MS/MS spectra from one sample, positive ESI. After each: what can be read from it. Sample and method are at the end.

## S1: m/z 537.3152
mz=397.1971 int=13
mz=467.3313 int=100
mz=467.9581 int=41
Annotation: Ion formula probably C33H46O4P+. A better scan would help confirm this. Much of the strong signal is not assigned to this ion. It comes off at 16.2 min.

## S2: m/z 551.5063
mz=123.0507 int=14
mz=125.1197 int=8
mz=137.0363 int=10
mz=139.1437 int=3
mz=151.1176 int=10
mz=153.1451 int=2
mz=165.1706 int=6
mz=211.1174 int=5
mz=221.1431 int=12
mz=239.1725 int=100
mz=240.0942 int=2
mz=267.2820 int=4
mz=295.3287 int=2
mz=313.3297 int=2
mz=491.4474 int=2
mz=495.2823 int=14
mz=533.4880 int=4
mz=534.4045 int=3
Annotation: Ion formula C35H67O4+; adduct and structure open. A better scan would help confirm this. Much of the strong signal is not assigned to this ion. It comes off at 16.7 min.

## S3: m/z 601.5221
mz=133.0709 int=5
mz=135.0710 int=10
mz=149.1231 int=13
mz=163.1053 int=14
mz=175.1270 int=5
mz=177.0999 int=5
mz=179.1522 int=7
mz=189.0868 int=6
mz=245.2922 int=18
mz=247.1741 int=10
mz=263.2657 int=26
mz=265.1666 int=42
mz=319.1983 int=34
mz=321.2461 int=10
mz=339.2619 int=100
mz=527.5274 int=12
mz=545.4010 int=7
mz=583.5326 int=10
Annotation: Ion formula probably C39H69O4+. A better scan would help confirm this. Much of the strong signal is not assigned to this ion. It comes off at 15.7 min.

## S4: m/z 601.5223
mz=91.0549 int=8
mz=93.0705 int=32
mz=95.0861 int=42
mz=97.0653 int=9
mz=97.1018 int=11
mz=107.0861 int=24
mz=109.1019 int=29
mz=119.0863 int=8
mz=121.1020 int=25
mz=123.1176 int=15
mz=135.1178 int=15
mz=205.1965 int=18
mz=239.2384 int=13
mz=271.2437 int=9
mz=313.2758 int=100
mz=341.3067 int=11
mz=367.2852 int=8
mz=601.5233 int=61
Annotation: Ion formula probably C39H69O4+. It comes off at 16.7 min.
Fragment ions: 91.0549: C7H7+; 93.0705: C7H9+; 95.0861: C7H11+; 97.0653: C6H9O+; 97.1018: C7H13+; 107.0861: C8H11+; 109.1019: C8H13+; 119.0863: C9H11+; 121.1020: C9H13+; 123.1176: C9H15+; 135.1178: C10H15+; 205.1965: C15H25+; 239.2384: C16H31O+; 271.2437: C20H31+; 313.2758: C19H37O3+; 341.3067: C21H41O3+; 601.5233: C39H69O4+ precursor

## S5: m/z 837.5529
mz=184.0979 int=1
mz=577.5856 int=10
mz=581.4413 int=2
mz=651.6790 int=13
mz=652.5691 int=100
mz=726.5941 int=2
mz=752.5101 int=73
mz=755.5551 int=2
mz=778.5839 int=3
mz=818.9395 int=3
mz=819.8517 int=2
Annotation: Tentatively the lipid PI 34:1 (C43H81O13P, [M+H]+). Another ion of the same compound would help confirm this. Estimated probability 0.68. It comes off at 16.9 min.

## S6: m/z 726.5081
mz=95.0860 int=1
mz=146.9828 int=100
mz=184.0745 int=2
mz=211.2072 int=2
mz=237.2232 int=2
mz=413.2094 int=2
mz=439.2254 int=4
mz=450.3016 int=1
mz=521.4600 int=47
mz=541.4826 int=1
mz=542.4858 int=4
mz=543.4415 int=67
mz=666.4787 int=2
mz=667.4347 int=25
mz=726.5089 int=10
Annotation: Ion C38H74NNaO8P+, likely [M+Na]+ of C38H74NO8P; structure open. Class: Glycerophospholipids. Estimated probability 0.87. It comes off at 16.6 min.
Fragment ions: 146.9828: C2H5NaO4P+; 439.2254: C21H37NaO6P+; 521.4600: C33H61O4+; 543.4415: C33H60NaO4+; 667.4347: C35H65NaO8P+; 726.5089: C38H74NNaO8P+ precursor

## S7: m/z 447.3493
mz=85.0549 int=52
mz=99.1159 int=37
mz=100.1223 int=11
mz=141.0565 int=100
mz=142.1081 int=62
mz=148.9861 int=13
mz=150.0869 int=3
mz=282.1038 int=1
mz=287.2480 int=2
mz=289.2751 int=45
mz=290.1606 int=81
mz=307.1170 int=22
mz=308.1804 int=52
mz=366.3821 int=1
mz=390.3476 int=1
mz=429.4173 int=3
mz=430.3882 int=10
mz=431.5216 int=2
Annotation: Ion formula C28H47O4+; adduct and structure open. A better scan would help confirm this. Much of the strong signal is not assigned to this ion. It comes off at 15.7 min.

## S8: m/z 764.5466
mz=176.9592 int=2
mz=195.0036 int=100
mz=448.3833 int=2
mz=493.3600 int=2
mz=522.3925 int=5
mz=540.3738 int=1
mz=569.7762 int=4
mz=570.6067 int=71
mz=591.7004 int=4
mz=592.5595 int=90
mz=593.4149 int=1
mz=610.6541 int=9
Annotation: Ion formula probably C40H79NO10P+. It comes off at 16.3 min.

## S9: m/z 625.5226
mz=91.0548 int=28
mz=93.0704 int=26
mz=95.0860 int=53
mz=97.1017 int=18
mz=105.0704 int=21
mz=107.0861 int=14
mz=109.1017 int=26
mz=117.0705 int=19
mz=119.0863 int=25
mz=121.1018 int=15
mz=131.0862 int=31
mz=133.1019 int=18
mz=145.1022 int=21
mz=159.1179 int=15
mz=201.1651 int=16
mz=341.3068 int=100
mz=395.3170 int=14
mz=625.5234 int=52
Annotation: Ion formula probably C41H69O4+. It comes off at 16.0 min.
Fragment ions: 91.0548: C7H7+; 93.0704: C7H9+; 95.0860: C7H11+; 97.1017: C7H13+; 105.0704: C8H9+; 107.0861: C8H11+; 109.1017: C8H13+; 117.0705: C9H9+; 119.0863: C9H11+; 121.1018: C9H13+; 131.0862: C10H11+; 133.1019: C10H13+; 145.1022: C11H13+; 159.1179: C12H15+; 201.1651: C15H21+; 341.3068: C21H41O3+; 395.3170: C24H43O4+; 625.5234: C41H69O4+ precursor

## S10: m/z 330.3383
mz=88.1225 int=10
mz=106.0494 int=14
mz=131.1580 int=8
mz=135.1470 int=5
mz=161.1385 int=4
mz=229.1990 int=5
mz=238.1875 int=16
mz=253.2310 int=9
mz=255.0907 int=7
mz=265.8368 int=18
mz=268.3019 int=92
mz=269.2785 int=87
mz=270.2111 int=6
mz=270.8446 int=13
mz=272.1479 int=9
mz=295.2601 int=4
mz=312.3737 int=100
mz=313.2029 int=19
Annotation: Ion formula probably C20H44NO2+. Much of the strong signal is not assigned to this ion. It comes off at 16.3 min.

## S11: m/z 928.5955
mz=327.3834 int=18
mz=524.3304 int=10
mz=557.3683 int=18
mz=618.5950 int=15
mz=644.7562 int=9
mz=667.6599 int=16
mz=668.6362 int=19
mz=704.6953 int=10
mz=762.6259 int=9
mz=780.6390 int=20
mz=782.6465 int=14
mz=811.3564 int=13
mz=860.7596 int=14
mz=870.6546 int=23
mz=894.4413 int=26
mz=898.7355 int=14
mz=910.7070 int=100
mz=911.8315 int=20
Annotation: Ion formula probably C49H87NO13P+. It comes off at 16.9 min.

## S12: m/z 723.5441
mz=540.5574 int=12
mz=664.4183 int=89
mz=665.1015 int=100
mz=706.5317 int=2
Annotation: Ion formula C39H77N2NaO6P+; adduct and structure open. A better scan would help confirm this. Much of the strong signal is not assigned to this ion. It comes off at 16.5 min.

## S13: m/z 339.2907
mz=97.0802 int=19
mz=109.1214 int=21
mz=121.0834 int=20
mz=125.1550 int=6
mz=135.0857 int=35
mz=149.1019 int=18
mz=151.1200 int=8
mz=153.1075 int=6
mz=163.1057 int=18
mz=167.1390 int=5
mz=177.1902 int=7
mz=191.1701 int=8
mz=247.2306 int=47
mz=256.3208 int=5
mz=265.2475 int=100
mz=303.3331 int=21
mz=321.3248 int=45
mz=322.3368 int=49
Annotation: Ion formula probably C21H39O3+. A better scan would help confirm this. Much of the strong signal is not assigned to this ion. It comes off at 15.6 min.

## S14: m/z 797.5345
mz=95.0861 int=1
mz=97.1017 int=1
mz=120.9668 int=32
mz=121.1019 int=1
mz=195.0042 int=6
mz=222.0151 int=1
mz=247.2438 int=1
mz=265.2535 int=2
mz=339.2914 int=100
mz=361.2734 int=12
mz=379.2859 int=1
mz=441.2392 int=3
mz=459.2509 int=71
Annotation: Ion formula probably C42H79NaO10P+. It comes off at 15.9 min.
Fragment ions: 195.0042: C3H9NaO6P+; 339.2914: C21H39O3+; 361.2734: C21H38NaO3+; 459.2509: C21H41NaO7P+

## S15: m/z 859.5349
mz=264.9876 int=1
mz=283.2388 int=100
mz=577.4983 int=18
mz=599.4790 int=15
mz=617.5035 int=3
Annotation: Ion formula probably C43H81NaO13P+. A better scan would help confirm this. It comes off at 16.8 min.

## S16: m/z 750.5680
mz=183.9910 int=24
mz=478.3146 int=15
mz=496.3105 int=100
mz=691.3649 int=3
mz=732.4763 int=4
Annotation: Ion formula probably C40H81NO9P+. A better scan would help confirm this. Much of the strong signal is not assigned to this ion. It comes off at 16.0 min.

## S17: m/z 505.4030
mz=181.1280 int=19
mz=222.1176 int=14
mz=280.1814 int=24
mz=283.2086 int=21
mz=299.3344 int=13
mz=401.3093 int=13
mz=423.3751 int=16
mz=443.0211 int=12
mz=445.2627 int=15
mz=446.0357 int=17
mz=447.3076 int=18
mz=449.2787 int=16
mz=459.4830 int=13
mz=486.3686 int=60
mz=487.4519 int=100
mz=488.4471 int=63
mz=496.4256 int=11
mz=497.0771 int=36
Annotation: Ion formula probably C30H53N2O4+. A better scan would help confirm this. Much of the strong signal is not assigned to this ion. It comes off at 16.1 min.

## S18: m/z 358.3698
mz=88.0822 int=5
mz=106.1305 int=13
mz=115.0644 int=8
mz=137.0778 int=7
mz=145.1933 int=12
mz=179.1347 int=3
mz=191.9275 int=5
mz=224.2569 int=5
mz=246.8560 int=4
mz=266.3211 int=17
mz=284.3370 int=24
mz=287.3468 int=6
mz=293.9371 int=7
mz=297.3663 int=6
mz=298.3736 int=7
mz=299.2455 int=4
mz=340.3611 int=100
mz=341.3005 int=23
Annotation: Ion formula C22H48NO2+; adduct and structure open. It comes off at 15.7 min.

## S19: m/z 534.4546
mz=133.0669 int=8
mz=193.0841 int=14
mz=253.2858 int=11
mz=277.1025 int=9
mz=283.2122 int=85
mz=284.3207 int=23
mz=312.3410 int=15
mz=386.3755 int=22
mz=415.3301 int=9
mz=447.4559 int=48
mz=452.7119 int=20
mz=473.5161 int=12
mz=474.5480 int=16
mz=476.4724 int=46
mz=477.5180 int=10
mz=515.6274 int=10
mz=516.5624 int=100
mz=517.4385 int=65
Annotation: Ion formula probably C33H60NO4+. A better scan would help confirm this. Much of the strong signal is not assigned to this ion. It comes off at 15.7 min.

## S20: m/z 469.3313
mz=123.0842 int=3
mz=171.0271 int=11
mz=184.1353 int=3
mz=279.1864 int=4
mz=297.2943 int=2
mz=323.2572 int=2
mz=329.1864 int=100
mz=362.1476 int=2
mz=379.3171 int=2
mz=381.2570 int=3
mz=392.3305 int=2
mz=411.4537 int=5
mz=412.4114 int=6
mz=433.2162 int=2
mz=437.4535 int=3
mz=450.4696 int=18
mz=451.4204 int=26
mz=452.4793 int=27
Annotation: Ion formula probably C28H46NaO4+. A better scan would help confirm this. Much of the strong signal is not assigned to this ion. It comes off at 16.5 min.

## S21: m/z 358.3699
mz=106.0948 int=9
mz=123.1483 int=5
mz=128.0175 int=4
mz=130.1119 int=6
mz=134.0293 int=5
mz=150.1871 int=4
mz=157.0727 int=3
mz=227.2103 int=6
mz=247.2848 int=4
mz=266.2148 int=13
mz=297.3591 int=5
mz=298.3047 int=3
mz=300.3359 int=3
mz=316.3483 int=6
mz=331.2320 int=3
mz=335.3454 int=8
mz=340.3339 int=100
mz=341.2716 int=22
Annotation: Ion formula C22H48NO2+; adduct and structure open. It comes off at 16.5 min.

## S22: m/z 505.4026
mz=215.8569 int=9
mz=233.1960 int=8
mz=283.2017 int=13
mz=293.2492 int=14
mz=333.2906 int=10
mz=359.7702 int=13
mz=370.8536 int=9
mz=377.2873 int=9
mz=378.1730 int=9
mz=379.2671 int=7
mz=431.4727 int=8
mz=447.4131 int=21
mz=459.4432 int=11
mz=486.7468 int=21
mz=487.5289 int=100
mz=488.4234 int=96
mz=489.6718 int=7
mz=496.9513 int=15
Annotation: Ion formula probably C30H53N2O4+. A better scan would help confirm this. Much of the strong signal is not assigned to this ion. It comes off at 16.4 min.

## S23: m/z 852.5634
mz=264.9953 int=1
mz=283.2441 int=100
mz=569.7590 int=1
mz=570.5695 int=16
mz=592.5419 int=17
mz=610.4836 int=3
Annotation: Ion formula probably C43H83NO13P+. A better scan would help confirm this. Estimated probability 0.72. It comes off at 15.8 min.
Fragment ions: 283.2441: C21H31+

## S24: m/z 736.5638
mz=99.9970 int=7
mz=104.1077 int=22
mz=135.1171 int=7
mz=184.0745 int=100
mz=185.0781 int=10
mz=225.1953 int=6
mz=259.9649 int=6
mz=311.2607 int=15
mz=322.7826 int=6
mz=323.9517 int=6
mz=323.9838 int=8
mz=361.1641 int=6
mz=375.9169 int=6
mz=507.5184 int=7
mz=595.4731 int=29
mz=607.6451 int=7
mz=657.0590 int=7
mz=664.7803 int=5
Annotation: Fragments with one fitting formula: 104.1077 C5H14NO+. Often a marker: 104.1077 (choline); isomers are possible. It comes off at 16.2 min.

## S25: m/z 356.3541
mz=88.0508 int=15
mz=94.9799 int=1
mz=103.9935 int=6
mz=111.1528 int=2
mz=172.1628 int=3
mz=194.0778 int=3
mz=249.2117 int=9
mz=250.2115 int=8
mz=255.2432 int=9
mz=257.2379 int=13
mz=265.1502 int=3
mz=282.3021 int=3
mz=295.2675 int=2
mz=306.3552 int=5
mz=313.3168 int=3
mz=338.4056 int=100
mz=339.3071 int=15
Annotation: Ion formula C22H46NO2+; adduct and structure open. Much of the strong signal is not assigned to this ion. It comes off at 16.6 min.

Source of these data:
Organism: Homo sapiens
Instrument: LTQ Orbitrap Velos
Sample metadata: treatment: GFP plasmid; strain: HEK293T; time: 48 h; material: cells
Data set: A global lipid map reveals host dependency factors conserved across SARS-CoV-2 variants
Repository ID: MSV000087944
